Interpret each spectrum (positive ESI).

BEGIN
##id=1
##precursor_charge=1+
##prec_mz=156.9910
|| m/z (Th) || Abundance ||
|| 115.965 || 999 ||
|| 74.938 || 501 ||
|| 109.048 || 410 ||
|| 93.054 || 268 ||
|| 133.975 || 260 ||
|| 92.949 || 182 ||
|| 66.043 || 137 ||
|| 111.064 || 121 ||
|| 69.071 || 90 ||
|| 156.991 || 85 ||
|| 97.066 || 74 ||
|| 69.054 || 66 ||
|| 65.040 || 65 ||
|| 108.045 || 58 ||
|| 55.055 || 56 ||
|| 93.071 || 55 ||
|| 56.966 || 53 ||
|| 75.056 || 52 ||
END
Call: Likely inorganic or metal-containing ion. This scan alone may not settle the call. (p = 0.78). Observed at 144 s.

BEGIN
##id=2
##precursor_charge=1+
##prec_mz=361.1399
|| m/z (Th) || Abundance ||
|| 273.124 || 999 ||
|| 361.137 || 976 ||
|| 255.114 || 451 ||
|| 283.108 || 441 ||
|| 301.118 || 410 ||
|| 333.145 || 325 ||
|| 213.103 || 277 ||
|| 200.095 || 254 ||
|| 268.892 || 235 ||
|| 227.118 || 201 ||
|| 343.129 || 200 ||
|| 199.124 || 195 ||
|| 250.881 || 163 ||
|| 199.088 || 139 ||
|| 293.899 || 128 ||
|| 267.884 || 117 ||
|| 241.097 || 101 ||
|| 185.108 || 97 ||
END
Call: Neutral losses: C6H10O5 to 199.088. Observed at 145 s.

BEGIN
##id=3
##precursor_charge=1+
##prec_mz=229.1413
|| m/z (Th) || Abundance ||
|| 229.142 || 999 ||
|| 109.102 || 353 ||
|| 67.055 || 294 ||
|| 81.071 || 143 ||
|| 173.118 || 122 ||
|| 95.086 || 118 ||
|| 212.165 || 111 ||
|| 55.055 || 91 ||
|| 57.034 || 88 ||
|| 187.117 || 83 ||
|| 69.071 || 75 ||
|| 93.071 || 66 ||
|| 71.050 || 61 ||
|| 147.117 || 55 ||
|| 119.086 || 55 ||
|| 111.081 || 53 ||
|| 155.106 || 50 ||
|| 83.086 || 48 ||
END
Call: [M+Na]+ of C10H22O4; best candidate, uncertain: Triethylene glycol monobutyl ether, CCCCOCCOCCOCCO. This ion alone may not settle the call. (p = 0.70). Observed at 145 s.

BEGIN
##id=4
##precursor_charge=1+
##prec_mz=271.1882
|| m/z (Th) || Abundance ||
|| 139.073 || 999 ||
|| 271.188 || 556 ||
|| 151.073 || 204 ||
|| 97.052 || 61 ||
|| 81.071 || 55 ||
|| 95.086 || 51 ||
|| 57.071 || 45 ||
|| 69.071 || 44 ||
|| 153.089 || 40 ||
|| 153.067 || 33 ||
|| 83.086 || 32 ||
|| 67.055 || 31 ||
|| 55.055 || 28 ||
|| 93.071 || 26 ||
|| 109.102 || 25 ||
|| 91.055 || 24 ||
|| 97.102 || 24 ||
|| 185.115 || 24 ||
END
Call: Small ions: 97.052 C3H5N4+. Observed at 145 s.

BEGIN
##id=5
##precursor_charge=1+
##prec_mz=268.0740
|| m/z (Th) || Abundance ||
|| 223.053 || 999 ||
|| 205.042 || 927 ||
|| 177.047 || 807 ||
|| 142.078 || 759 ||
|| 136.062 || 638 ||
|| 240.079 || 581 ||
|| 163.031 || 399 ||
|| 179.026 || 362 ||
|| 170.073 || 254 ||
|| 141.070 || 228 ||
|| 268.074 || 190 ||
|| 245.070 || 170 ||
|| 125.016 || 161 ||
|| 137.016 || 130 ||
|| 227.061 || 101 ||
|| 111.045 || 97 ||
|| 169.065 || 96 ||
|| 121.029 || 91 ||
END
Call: Neutral losses: CO to 240.079, CH3NO to 223.053. Small ions: 141.070 C11H9+, 111.045 C6H7O2+. Ranked ion formulas (unconfirmed): C13H15ClNO3+, score 0.52. The first would be C13H14ClNO3 as [M+H]+. Observed at 145 s.

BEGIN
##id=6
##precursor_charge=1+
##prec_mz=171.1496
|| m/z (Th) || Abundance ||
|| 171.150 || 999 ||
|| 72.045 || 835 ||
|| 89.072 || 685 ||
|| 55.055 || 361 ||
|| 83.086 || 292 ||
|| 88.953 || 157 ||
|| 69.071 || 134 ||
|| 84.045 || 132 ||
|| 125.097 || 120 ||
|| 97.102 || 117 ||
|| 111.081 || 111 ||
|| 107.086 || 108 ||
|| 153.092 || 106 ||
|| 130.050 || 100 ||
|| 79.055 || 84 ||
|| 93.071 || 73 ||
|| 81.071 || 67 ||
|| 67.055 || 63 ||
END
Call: Likely formula C9H18N2O ([M+H]+, ion C9H19N2O+). (p = 0.86). Observed at 146 s.
Chance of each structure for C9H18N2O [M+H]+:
  3-Cyclohexyl-1,1-dimethylurea, CN(C)C(=O)NC1CCCCC1, p=0.38
  not listed, p=0.62

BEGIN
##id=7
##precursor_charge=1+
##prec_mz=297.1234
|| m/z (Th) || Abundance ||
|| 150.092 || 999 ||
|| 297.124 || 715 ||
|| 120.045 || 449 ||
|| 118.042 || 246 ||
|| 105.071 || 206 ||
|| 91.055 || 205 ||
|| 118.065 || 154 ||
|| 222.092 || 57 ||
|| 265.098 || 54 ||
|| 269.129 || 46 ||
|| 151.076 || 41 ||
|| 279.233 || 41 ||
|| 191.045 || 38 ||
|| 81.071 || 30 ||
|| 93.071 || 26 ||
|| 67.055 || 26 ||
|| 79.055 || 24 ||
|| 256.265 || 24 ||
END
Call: Likely formula C17H16N2O3 ([M+H]+, ion C17H17N2O3+). (p = 0.84). Observed at 147 s.

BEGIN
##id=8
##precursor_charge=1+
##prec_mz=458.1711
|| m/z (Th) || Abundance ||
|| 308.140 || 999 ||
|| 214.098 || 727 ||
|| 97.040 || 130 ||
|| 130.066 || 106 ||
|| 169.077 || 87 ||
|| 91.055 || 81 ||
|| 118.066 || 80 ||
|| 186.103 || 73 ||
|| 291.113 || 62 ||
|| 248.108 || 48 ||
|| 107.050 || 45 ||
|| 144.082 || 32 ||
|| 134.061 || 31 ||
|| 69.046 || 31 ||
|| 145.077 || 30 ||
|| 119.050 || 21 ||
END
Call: Ion formula probably C26H24N3O5+. (p = 0.64). Observed at 150 s.

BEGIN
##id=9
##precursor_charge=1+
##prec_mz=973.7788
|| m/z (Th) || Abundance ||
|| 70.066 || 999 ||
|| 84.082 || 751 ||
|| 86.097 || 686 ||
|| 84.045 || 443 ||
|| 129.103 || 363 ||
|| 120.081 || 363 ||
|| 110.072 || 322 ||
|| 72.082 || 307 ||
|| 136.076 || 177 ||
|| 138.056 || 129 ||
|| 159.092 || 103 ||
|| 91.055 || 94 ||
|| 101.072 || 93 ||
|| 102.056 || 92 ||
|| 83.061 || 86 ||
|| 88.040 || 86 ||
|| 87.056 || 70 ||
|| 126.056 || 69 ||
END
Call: Small ions: 129.103 C6H13N2O+, 86.097 C5H12N+, 84.082 C5H10N+, 84.045 C4H6NO+, 70.066 C4H8N+. Possible markers: 86.097 (leucine or isoleucine immonium), 84.082 (lysine or pipecolate immonium), 84.045 (glutamate or glutamine fragment). Observed at 151 s.

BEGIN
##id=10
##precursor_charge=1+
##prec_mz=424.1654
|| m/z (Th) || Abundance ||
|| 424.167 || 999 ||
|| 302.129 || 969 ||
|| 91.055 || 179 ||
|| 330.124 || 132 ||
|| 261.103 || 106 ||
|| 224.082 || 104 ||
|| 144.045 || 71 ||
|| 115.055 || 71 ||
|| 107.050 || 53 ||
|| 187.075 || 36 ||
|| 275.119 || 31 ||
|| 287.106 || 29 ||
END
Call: Likely coelenterazine, Oc1ccc(Cc2nc3c(Cc4ccccc4)nc(-c4ccc(O)cc4)cn3c2O)cc1 (C26H21N3O3, [M+H]+). (p = 0.80). Observed at 152 s.
Chance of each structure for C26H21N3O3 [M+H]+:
  coelenterazine, Oc1ccc(Cc2nc3c(Cc4ccccc4)nc(-c4ccc(O)cc4)cn3c2O)cc1, p=0.80
  not listed, p=0.20

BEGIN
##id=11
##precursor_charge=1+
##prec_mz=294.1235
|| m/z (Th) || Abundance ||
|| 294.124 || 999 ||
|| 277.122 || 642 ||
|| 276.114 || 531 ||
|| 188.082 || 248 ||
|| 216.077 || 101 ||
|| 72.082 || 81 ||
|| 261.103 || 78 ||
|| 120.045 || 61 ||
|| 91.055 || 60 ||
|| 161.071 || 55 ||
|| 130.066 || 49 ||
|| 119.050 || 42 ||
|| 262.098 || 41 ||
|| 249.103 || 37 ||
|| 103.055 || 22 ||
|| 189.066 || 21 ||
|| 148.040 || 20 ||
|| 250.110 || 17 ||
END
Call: Neutral losses: H2O to 276.114, C6H6 to 216.077. [M+H]+ of C17H15N3O2; best candidate, uncertain: 4-(6-benzyl-4-hydroxy-5-iminopyrazin-2-yl)phenol, N=c1c(Cc2ccccc2)nc(-c2ccc(O)cc2)cn1O. (p = 0.56). Observed at 153 s.
Chance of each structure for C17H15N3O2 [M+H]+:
  4-(6-benzyl-4-hydroxy-5-iminopyrazin-2-yl)phenol, N=c1c(Cc2ccccc2)nc(-c2ccc(O)cc2)cn1O, p=0.56
  N=c1c(Cc2ccccc2)nc(-c2cccc(O)c2)cn1O (in silico), p=0.03
  not listed, p=0.41

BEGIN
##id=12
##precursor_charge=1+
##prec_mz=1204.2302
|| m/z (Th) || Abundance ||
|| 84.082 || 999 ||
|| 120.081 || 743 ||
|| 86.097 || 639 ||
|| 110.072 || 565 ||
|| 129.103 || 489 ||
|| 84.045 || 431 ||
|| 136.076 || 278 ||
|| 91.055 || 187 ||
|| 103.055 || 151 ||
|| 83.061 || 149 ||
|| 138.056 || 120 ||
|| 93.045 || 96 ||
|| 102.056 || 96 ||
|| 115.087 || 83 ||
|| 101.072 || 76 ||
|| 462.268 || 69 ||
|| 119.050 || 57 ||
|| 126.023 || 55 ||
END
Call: Small ions: 129.103 C6H13N2O+, 120.081 C8H10N+, 110.072 C5H8N3+, 86.097 C5H12N+, 84.082 C5H10N+. Possible markers: 120.081 (phenylalanine immonium), 110.072 (histidine immonium), 86.097 (leucine or isoleucine immonium). Observed at 154 s.

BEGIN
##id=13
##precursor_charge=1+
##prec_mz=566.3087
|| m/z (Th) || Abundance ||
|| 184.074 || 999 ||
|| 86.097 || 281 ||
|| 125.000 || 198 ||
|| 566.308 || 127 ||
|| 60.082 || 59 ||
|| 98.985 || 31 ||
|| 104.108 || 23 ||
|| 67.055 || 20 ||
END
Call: Ion formula probably C24H50NNaO10P+. This ion alone may not settle the call. (p = 0.74). Observed at 154 s.

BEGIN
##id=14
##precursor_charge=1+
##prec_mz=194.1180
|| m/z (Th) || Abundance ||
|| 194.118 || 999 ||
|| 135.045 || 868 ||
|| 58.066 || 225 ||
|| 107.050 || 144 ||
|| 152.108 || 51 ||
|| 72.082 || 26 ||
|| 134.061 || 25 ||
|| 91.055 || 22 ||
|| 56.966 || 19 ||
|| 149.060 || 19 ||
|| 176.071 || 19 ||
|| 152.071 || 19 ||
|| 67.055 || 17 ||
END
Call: Neutral losses: C3H9N to 135.045. Likely formula C11H16NO2 ([M]+, ion C11H16NO2+). (p = 0.85). Observed at 155 s.
Chance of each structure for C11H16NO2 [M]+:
  (4-carboxyphenyl)methyl-trimethylazanium, C[N+](C)(C)Cc1ccc(C(=O)O)cc1, p=0.57
  (3-carboxyphenyl)methyl-trimethylazanium, C[N+](C)(C)Cc1cccc(C(=O)O)c1, p=0.06
  not listed, p=0.37

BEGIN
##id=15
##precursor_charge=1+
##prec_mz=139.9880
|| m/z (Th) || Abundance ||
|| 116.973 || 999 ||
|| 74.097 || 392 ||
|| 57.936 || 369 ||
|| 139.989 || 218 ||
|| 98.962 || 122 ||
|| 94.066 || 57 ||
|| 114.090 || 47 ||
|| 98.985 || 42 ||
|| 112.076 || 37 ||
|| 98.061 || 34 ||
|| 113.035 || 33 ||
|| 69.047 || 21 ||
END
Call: Likely inorganic or metal-containing ion. (p = 0.80). Observed at 155 s.

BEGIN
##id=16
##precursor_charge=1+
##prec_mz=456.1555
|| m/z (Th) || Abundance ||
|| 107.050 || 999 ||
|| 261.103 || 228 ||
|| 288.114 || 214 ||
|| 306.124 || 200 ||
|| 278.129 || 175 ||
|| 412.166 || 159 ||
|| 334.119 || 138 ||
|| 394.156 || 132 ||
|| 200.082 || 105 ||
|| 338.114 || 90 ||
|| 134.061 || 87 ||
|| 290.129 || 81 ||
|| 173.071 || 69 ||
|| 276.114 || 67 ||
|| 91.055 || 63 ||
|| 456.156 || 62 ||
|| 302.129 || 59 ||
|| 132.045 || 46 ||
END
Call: Likely formula C26H21N3O5 ([M+H]+, ion C26H22N3O5+). (p = 0.89). Observed at 156 s.
Chance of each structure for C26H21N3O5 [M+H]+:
  c2-hydroperoxy-coelenterazine, O=C1N2C=C(c3ccc(O)cc3)N=C(Cc3ccccc3)C2=NC1(Cc1ccc(O)cc1)OO, p=0.27
  coelenterazine dioxetanone, O=C1OOC1(Cc1ccc(O)cc1)Nc1ncc(-c2ccc(O)cc2)nc1Cc1ccccc1, p=0.25
  not listed, p=0.48

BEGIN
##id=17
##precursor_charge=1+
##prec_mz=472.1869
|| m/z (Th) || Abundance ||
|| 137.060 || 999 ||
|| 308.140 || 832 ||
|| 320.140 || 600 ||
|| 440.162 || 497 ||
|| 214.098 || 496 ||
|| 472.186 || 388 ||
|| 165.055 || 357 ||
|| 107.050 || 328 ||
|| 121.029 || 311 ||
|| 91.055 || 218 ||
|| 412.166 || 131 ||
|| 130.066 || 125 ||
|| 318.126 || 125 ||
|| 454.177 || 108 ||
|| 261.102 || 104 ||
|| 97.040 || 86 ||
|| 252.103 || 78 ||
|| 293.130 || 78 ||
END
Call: Likely formula C27H25N3O5 ([M+H]+, ion C27H26N3O5+). (p = 0.79). Observed at 156 s.

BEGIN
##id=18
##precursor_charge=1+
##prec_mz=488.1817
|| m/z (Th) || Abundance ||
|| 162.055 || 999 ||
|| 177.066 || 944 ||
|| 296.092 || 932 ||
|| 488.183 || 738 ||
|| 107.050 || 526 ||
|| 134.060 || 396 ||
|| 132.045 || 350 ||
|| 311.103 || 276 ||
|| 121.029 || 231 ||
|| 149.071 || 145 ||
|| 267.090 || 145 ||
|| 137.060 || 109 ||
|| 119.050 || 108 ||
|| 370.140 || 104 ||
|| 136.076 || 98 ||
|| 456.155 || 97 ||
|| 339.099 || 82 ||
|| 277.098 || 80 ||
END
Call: Likely formula C27H25N3O6 ([M+H]+, ion C27H26N3O6+). This scan alone may not settle the call. (p = 0.83). Observed at 157 s.

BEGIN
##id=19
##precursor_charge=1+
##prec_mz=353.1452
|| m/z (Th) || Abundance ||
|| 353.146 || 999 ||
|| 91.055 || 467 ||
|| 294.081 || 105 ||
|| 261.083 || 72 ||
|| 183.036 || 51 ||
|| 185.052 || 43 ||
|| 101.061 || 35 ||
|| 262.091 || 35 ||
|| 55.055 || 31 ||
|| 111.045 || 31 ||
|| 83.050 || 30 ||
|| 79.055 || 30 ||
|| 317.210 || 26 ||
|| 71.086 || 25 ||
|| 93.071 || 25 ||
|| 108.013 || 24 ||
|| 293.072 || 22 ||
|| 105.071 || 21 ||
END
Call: Ion formula C25H22P+; adduct and structure open. Observed at 160 s.

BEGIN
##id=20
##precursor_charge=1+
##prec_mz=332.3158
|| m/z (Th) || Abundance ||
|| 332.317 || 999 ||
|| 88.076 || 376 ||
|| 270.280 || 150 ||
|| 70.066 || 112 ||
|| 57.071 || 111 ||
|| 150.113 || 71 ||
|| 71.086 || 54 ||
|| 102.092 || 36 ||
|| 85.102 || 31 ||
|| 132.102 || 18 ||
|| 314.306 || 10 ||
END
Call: Likely formula C19H41NO3 ([M+H]+, ion C19H42NO3+). (p = 0.89). Observed at 163 s.
Chance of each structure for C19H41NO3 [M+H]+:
  CCCCCCCCCCCCCN(CCO)CCOCCO (in silico), p=0.20
  not listed, p=0.80

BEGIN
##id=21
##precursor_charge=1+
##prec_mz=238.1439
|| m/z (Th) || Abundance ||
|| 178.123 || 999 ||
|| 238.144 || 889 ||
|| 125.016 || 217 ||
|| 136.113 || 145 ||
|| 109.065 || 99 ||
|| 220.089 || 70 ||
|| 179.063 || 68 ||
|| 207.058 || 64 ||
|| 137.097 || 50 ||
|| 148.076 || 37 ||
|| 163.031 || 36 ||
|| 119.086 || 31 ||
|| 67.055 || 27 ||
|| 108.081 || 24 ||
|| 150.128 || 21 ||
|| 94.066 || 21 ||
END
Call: Neutral losses: C2H4O2 to 178.123. Likely formula C13H19NO3 ([M+H]+, ion C13H20NO3+). Likely class: Azoles. (p = 0.87). Observed at 165 s.

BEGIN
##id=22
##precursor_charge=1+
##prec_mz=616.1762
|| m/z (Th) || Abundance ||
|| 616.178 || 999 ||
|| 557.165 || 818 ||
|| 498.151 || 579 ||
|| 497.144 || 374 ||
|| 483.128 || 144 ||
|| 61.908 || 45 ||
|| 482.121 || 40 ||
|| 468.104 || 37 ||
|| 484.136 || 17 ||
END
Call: Ranked ion formulas (unconfirmed): C40H26NO6+, score 0.10. Observed at 165 s.

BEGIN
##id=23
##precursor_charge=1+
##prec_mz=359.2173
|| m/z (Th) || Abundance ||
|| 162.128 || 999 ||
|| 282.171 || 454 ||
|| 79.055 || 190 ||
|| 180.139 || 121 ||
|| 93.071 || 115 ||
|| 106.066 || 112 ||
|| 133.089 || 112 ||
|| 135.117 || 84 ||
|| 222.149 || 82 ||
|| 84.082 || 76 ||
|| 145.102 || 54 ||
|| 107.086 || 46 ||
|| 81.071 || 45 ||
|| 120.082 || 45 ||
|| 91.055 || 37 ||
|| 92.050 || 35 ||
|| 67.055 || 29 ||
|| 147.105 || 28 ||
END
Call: Likely formula C17H27NO6 ([M+NH4]+, ion C17H31N2O6+). (p = 0.75). Observed at 166 s.

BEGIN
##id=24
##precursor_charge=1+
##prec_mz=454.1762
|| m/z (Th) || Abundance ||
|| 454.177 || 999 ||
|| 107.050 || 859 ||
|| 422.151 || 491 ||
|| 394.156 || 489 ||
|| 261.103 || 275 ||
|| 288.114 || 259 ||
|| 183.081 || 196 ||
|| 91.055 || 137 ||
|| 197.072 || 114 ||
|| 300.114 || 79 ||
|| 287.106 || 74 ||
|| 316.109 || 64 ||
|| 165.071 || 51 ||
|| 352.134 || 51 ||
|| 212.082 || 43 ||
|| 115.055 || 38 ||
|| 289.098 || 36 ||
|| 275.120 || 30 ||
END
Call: Likely formula C27H23N3O4 ([M+H]+, ion C27H24N3O4+). (p = 0.82). Observed at 166 s.
Chance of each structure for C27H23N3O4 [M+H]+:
  COC1(Cc2ccc(O)cc2)N=C2C(Cc3ccccc3)=NC(c3ccc(O)cc3)=CN2C1=O (in silico), p=0.20
  not listed, p=0.80

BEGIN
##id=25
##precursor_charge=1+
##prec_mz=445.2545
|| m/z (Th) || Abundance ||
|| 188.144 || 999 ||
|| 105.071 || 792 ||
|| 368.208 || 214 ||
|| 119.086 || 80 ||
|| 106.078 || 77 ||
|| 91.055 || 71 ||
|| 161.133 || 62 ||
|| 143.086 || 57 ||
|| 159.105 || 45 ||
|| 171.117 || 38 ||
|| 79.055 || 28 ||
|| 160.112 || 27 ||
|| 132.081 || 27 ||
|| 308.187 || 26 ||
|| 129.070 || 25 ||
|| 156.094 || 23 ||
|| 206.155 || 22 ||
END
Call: Small ions: 161.133 C12H17+, 143.086 C11H11+, 119.086 C9H11+, 105.071 C8H9+, 91.055 C7H7+. Ranked ion formulas (unconfirmed): C21H37N2O8+, score 0.39. Observed at 168 s.

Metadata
Organism or sample type: Mus musculus
Instrument: Q Exactive Plus
Study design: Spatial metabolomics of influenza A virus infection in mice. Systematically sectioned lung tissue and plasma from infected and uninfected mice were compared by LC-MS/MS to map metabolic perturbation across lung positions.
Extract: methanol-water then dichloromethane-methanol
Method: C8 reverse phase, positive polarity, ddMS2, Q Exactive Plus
Latitude and longitude as deposited: 35.19 N, 97.44 W
Treatment: influenza A virus infection
Material: lung tissue
Health: influenza
Data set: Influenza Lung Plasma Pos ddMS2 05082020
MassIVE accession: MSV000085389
